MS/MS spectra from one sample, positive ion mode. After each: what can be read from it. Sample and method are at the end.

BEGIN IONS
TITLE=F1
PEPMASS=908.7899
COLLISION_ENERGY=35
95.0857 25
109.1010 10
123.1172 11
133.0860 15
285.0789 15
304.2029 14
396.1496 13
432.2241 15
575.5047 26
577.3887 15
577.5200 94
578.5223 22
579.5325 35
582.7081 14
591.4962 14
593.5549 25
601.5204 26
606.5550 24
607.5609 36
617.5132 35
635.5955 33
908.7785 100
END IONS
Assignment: By mass alone: 133.0860 C6H13O3+, 123.1172 C9H15+, 109.1010 C8H13+, 95.0857 C7H11+. Often a marker: 133.0860 (polyethylene glycol unit); isomers are possible. No formula scored well. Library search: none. Elutes at 14.0 min.

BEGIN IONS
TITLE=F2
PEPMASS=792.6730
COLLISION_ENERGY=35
87.0441 8 C4H7O2+
89.0597 35
95.0858 5 C7H11+
97.1011 3
107.0854 4
109.1011 11 C8H13+
117.0910 5 C6H13O2+
121.1014 5
133.0860 31
134.0896 5
135.1170 5
159.9860 3
177.1122 12
203.9232 3
221.1389 7
470.1787 3
493.3543 4
493.3905 100 C30H53O5+
493.4270 10 C31H57O4+
495.4443 5
519.4052 11 C32H55O5+
519.4419 13 C33H59O4+
521.4584 18 C33H61O4+
547.4761 9
549.4880 11 C35H65O4+
575.5031 8 C37H67O4+
577.5208 14 C37H69O4+
603.5363 37 C39H71O4+
END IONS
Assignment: Best ion formula, uncertain: C48H90NO7+. The spectrum may be mixed. Elutes at 14.0 min.

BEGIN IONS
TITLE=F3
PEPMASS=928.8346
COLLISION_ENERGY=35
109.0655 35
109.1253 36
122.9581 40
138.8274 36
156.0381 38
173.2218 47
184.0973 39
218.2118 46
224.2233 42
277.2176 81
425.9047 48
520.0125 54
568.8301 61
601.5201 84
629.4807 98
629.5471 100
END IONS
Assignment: Composition C59H110NO6+; not identified further. Elutes at 14.0 min.

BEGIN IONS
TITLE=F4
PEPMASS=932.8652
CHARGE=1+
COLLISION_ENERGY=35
95.0855 18 C7H11+
97.1012 5 C7H13+
107.0855 6 C8H11+
109.1012 12 C8H13+
121.1012 13
133.1012 5 C10H13+
135.1172 12
170.0636 5
182.9926 5
257.0761 6
265.2530 6 C18H33O+
277.2165 11 C18H29O2+
339.2899 6 C21H39O3+
449.7199 6
487.5828 6
507.1781 6
541.4722 6
575.5055 21 C37H67O4+
603.5361 84 C39H71O4+
605.5528 23 C39H73O4+
615.4990 43
617.5151 12
631.5671 33 C41H75O4+
633.5825 100 C41H77O4+
635.5987 21 C41H79O4+
659.6011 18
661.6157 9 C43H81O4+
704.7448 6
END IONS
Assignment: Best ion formula, uncertain: C59H114NO6+. The spectrum may be mixed. Elutes at 14.0 min.

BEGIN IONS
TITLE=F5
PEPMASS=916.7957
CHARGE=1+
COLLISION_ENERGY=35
93.0699 12 C7H9+
95.0856 22 C7H11+
97.1011 11 C7H13+
102.0696 9
103.8543 9
107.0860 9 C8H11+
109.1011 12 C8H13+
118.0307 10
118.1446 9
135.1167 12
218.1681 14
241.9036 13
436.2577 14
575.5117 18
589.5544 37 C39H73O3+
603.5338 59 C39H71O4+
617.5142 52 C39H69O5+
617.5892 100 C41H77O3+
631.5687 28 C41H75O4+
778.6739 15
END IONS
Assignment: Ion C57H106NO7+, likely [M+NH4]+ of C57H102O7; structure open. Class: Glycerolipids. This scan alone may not settle the call. Estimated probability 0.88. The spectrum may be mixed. Elutes at 14.0 min.

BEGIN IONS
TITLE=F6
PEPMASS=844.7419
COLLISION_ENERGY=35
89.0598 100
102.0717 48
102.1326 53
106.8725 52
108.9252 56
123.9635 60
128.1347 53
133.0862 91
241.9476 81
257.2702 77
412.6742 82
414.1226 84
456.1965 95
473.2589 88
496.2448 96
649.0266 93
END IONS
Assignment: Composition C51H99NNaO6+; not identified further. Another ion of the same compound would help confirm this. Some main peaks are unassigned, so the spectrum may be mixed. The spectrum may be mixed. Elutes at 14.0 min.

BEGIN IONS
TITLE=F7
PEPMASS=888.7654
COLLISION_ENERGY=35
93.0699 2
95.0855 7 C7H11+
109.1012 4
111.1167 2
121.1012 4
135.1169 2
225.7728 2
261.2214 2
265.2530 4 C18H33O+
268.3008 3
277.2166 4 C18H29O2+
403.2628 2
575.5038 14 C37H67O4+
577.5208 9 C37H69O4+
589.4828 7 C37H65O5+
603.5363 100 C39H71O4+
605.5526 8 C39H73O4+
615.4995 9 C39H67O5+
631.5686 13 C41H75O4+
END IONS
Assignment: Best ion formula, uncertain: C55H102NO7+. Another ion of the same compound would help confirm this. Estimated probability 0.83. The spectrum may be mixed. Elutes at 14.0 min.

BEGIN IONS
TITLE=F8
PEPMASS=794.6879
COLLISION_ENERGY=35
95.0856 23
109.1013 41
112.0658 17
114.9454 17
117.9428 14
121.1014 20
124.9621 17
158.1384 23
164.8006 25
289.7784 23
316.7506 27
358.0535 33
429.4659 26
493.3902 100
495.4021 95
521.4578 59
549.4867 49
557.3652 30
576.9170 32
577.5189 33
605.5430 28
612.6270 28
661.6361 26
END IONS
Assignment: By mass alone: 109.1013 C8H13+, 95.0856 C7H11+. No formula scored well. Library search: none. Elutes at 14.0 min.

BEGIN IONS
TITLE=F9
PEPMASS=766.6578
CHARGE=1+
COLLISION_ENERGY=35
95.0857 9 C7H11+
109.1014 14 C8H13+
140.9006 7
171.0527 7
176.9566 9
177.0667 7
187.0036 8
192.8928 7
329.7006 9
368.9424 9
467.3746 73 C28H51O5+
493.3903 100 C30H53O5+
549.4827 10
577.5217 57 C37H69O4+
595.2579 9
691.3792 10
END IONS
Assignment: Best ion formula, uncertain: C46H88NO7+. Elutes at 14.0 min.

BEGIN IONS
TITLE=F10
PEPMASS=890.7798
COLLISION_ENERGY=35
93.0699 15 C7H9+
95.0855 35 C7H11+
97.1013 15 C7H13+
109.1012 15 C8H13+
121.1012 27
135.1172 28
172.8323 13
255.1928 13
261.2214 27 C18H29O+
313.2736 17 C19H37O3+
349.2924 13
563.5406 23 C37H71O3+
573.4866 33 C37H65O4+
575.5072 18
577.5184 51 C37H69O4+
579.5258 13
589.4794 17
591.5767 28
603.5374 63 C39H71O4+
604.5394 65
605.5428 100
606.5491 16
607.5580 17
617.5141 40 C39H69O5+
644.6253 16
790.8980 13
800.7679 15
855.7473 29 C55H99O6+
END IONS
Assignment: Composition C55H104NO7+; not identified further. Class: Glycerolipids. This scan alone may not settle the call. Estimated probability 0.94. The spectrum may be mixed. Elutes at 14.0 min.

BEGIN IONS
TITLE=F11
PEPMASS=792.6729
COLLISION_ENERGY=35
87.0441 13 C4H7O2+
89.0597 61
90.0632 6
95.0855 7 C7H11+
109.0639 5 C7H9O+
109.1013 11 C8H13+
111.1172 6 C8H15+
117.0911 14 C6H13O2+
133.0861 60
134.0898 6
135.1169 7
141.9729 5
171.1832 6
177.1124 28
189.1231 6
195.1840 7
221.1390 8
247.9544 6
308.6901 6
350.7411 7
364.0054 6
493.3906 100 C30H53O5+
521.4561 8 C33H61O4+
603.5367 43 C39H71O4+
645.8513 7
647.9120 7
730.0654 6
775.5772 9
END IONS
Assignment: Best ion formula, uncertain: C48H90NO7+. The spectrum may be mixed. Elutes at 14.0 min.

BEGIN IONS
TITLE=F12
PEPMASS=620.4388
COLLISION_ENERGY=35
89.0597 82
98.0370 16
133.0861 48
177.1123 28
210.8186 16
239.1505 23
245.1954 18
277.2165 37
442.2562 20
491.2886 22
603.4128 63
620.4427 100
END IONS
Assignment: Mass differences fit NH3 to 603.4128. By mass alone: 133.0861 C6H13O3+, 89.0597 C4H9O2+. Often a marker: 133.0861 (polyethylene glycol unit), 89.0597 (polyethylene glycol unit); isomers are possible. No formula scored well. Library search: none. Elutes at 14.0 min.

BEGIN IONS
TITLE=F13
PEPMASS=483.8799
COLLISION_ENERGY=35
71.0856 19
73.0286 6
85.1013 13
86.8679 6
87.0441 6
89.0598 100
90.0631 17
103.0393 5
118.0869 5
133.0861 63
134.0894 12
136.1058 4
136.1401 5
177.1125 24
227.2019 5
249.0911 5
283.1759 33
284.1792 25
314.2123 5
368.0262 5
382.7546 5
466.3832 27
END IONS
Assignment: By mass alone: 133.0861 C6H13O3+, 118.0869 C5H12NO2+, 103.0393 C4H7O3+, 89.0598 C4H9O2+, 87.0441 C4H7O2+, 85.1013 C6H13+, 73.0286 C3H5O2+, 71.0856 C5H11+. Often a marker: 133.0861 (polyethylene glycol unit), 89.0598 (polyethylene glycol unit); isomers are possible. No formula scored well. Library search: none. The spectrum may be mixed. Elutes at 14.0 min.

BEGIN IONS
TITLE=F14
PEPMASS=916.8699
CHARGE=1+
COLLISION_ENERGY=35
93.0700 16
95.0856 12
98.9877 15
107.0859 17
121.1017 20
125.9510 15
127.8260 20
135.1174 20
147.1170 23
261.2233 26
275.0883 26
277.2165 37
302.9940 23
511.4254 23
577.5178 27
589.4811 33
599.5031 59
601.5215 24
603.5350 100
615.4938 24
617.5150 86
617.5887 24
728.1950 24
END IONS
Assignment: Composition C59H114NO5+; not identified further. This scan alone may not settle the call. Some main peaks are unassigned, so the spectrum may be mixed. The spectrum may be mixed. Elutes at 14.0 min.

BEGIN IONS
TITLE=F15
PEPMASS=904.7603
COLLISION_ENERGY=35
93.0701 5 C7H9+
95.0858 17 C7H11+
97.1014 5 C7H13+
106.1048 3
107.0859 4 C8H11+
109.1017 6 C8H13+
119.0242 3
121.1011 5
133.0864 15
134.8943 4
152.9245 4
158.0399 4
166.8894 4
177.1128 8
243.1267 5
245.1519 4
277.2175 8 C18H29O2+
293.2115 9 C18H29O3+
473.2038 5
573.4882 7 C37H65O4+
575.5053 14 C37H67O4+
577.5219 14 C37H69O4+
603.5369 58 C39H71O4+
604.5396 38
605.5496 100 C39H73O4+
615.4999 6 C39H67O5+
631.4985 8
887.6772 7
END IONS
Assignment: Best ion formula, uncertain: C55H102NO8+. Estimated probability 0.56. The spectrum may be mixed. Elutes at 14.0 min.

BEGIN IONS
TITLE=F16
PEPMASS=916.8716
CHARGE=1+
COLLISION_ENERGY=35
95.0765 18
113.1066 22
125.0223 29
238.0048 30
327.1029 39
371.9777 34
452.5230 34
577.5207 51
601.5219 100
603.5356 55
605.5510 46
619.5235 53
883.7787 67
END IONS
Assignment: Composition C59H114NO5+; not identified further. This scan alone may not settle the call. The spectrum may be mixed. Elutes at 14.0 min.

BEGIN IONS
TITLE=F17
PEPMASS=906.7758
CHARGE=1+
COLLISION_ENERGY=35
95.0857 18 C7H11+
97.1013 7 C7H13+
106.0344 7
109.1013 7 C8H13+
121.1012 15
132.9169 8
135.1167 10
164.8103 10
261.2224 15 C18H29O+
277.2162 19 C18H29O2+
305.7993 10
306.1492 12 C20H20NO2+
336.0120 11
446.2589 11
549.4872 12 C35H65O4+
573.4891 22 C37H65O4+
575.5035 14 C37H67O4+
577.5193 51 C37H69O4+
589.4847 32 C37H65O5+
591.4932 13
599.5067 14
605.5500 100 C39H73O4+
606.5559 18
607.5040 12
607.5646 69 C39H75O4+
615.4979 29
734.2654 12
906.7681 20 C55H104NO8+ (precursor)
END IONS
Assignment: Best ion formula, uncertain: C55H104NO8+. Elutes at 14.0 min.

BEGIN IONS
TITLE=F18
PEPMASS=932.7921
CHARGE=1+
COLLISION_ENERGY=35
95.0856 20 C7H11+
97.1012 10 C7H13+
97.9353 7
107.0264 10
107.0855 13 C8H11+
109.1012 17 C8H13+
118.1507 12
121.1014 19
127.8354 10
135.1172 16
177.1645 12 C13H21+
214.1382 18
250.1296 14 C10H20NO6+
277.2170 28 C18H29O2+
283.0348 13
339.2899 23 C21H39O3+
511.7978 14
577.5154 16
599.5062 26 C39H67O4+
601.5188 23 C39H69O4+
603.5353 100 C39H71O4+
605.5487 27 C39H73O4+
615.4995 66 C39H67O5+
631.5667 18 C41H75O4+
633.5154 15
633.5817 71 C41H77O4+
666.5853 18
724.3678 17
END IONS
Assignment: Best ion formula, uncertain: C57H106NO8+. Elutes at 14.0 min.

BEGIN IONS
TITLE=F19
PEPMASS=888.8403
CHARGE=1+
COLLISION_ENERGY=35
93.0698 2
95.0855 6 C7H11+
97.1013 3
109.1012 3
121.1013 4
133.0861 2
135.1169 3
265.2533 4 C18H33O+
268.3004 4 C18H38N+
277.2169 3
575.5043 11 C37H67O4+
577.5195 5 C37H69O4+
589.4808 5
589.5248 3
603.5363 100 C39H71O4+
605.5515 11 C39H73O4+
615.4993 4
631.5675 14 C41H75O4+
END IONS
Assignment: Best ion formula, uncertain: C57H110NO5+. Elutes at 14.0 min.

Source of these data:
Organism: Homo sapiens
Instrument: Obitrap ID-X Tribrid
Method: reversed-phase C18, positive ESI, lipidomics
Clinical group: deceased body donor
Material: tibial bone
Decomposition stage: Fresh
Time: 2-10 days (fresh, pre-placement)
Study: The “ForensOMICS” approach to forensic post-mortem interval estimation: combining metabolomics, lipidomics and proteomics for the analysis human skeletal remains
